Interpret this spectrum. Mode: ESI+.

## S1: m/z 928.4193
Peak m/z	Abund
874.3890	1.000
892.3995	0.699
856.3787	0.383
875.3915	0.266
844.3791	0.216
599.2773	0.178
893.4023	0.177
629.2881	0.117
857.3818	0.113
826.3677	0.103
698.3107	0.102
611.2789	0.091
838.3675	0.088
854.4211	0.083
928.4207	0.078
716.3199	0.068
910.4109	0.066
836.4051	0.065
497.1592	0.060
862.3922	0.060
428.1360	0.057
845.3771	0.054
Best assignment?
Neutral losses: 2 H2O to 892.3995, 3 H2O to 874.3890. No formula scored well. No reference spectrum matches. Eluted at 4.6 min.

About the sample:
Source: Variovorax sp. OK212
Instrument: Q Exactive
Preparation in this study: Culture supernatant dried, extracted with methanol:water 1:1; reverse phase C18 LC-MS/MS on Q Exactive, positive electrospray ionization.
Sample: extract: methanol-water (1:1); material: culture supernatant; strain: Variovorax sp. OK212; medium: R2A; method: C18 reverse phase, positive mode, Q Exactive
Data set: Populus trees 153 microbial isolates
Repository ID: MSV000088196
